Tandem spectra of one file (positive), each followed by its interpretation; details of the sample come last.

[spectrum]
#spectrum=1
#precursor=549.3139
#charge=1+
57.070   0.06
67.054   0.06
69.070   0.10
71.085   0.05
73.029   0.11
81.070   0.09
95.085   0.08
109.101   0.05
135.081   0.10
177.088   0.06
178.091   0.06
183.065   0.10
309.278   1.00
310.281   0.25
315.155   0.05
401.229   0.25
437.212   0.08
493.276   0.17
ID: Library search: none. Formula: undetermined. Fragments with one fitting formula: 135.081 C9H11O+, 109.101 C8H13+, 95.085 C7H11+, 81.070 C6H9+, 73.029 C3H5O2+, 71.085 C5H11+, 69.070 C5H9+, 67.054 C5H7+, 57.070 C4H9+. RT 8.9 min.

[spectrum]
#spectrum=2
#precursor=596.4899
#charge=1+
57.070   0.05 "C4H9+"
62.060   0.05 "C2H8NO+"
67.054   0.05 "C5H7+"
69.070   0.03
71.085   0.04
81.070   0.18 "C6H9+"
84.081   0.07 "C5H10N+"
87.044   0.16 "C4H7O2+"
95.085   0.06 "C7H11+"
102.091   0.35 "C5H12NO+"
123.117   0.42 "C9H15+"
339.325   0.47 "C22H43O2+"
340.328   0.06
356.353   0.03
396.383   1.00 "C25H50NO2+"
397.386   0.14
422.397   0.04
596.487   0.59 "precursor"
ID: Likely formula C35H65NO6 ([M+H]+, ion C35H66NO6+). Estimated probability 0.79. RT 8.9 min.
Structure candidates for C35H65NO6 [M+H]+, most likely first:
  0.15 CCCCCCCCCCCCCCCCCCCC(=O)OCCN1C(C)(C)CC(OC(=O)CCC(=O)O)CC1(C)C (in silico)
  0.85 other

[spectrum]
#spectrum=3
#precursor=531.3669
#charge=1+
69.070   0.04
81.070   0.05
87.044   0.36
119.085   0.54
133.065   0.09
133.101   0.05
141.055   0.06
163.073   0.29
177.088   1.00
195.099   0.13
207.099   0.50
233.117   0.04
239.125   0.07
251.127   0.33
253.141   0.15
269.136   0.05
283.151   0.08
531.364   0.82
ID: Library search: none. Formula: undetermined. Fragments with one fitting formula: 141.055 C7H9O3+, 133.101 C10H13+, 119.085 C9H11+, 87.044 C4H7O2+. RT 8.9 min.

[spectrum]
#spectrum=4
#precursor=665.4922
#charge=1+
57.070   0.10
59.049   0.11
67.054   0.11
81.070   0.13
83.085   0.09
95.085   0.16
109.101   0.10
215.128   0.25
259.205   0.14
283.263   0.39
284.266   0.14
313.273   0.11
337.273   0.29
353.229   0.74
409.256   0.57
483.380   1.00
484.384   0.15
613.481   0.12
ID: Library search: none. Formula: undetermined. Fragments with one fitting formula: 109.101 C8H13+, 95.085 C7H11+, 83.085 C6H11+, 81.070 C6H9+, 67.054 C5H7+, 59.049 C3H7O+, 57.070 C4H9+. RT 8.9 min.

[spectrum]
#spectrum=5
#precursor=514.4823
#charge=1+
57.070   0.07 "C4H9+"
69.070   0.05 "C5H9+"
70.065   0.07 "C4H8N+"
88.076   0.90 "C4H10NO+"
106.086   0.23 "C4H12NO2+"
177.088   1.00
178.092   0.35
193.119   0.04
207.099   0.32
208.102   0.16
253.140   0.10
254.144   0.07
311.294   0.35 "C20H39O2+"
312.298   0.04
372.347   0.94 "C22H46NO3+"
373.350   0.11
474.258   0.05
514.483   0.08 "precursor"
ID: Best ion formula, uncertain: C31H64NO4+. Another ion of the same compound would help confirm this. Estimated probability 0.81. RT 8.9 min.

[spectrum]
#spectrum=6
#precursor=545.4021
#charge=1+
133.101   0.04
177.088   1.00
178.093   0.03
183.065   0.02
185.081   0.02
193.120   0.03
207.099   0.53
208.102   0.02
221.081   0.02
253.141   0.12
283.151   0.14
301.162   0.02
329.193   0.07 "C15H30NaO6+"
437.323   0.05
ID: Best ion formula, uncertain: C28H58NaO8+. Another ion of the same compound would help confirm this. Estimated probability 0.59. RT 8.9 min.

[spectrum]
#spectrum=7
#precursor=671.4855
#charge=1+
67.054   0.02 "C5H7+"
69.070   0.02 "C5H9+"
69.989   0.01
81.070   0.03 "C6H9+"
83.085   0.01 "C6H11+"
95.085   0.03 "C7H11+"
109.101   0.02 "C8H13+"
123.117   0.01 "C9H15+"
196.133   0.01
311.149   0.01 "C16H23O6+"
317.209   0.03 "C18H30NaO3+"
319.223   0.03 "C18H32NaO3+"
335.219   0.18 "C18H32NaO4+"
336.223   0.02
337.273   0.03 "C21H37O3+"
375.250   0.04 "C21H36NaO4+"
391.245   0.07 "C21H36NaO5+"
671.485   1.00 "precursor"
ID: Best ion formula, uncertain: C39H68NaO7+. RT 8.9 min.

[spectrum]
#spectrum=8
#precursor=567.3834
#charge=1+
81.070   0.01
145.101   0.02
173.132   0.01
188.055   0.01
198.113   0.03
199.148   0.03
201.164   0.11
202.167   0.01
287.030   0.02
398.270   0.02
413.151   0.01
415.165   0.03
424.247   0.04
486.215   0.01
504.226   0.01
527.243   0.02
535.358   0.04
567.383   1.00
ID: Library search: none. Formula: undetermined. Neutral losses: CH4O to 535.358. Fragments with one fitting formula: 173.132 C13H17+, 145.101 C11H13+, 81.070 C6H9+. RT 8.9 min.

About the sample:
Sample origin: Alternaria
Mass spectrometer: Q Exactive
Extract: ethyl acetate
Time: 3 weeks
Material: fungal culture extract
Method: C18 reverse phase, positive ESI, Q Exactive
Study: Chemical and Genetic Fungal Diversity
Tags: LCMS, ALTERNARIA
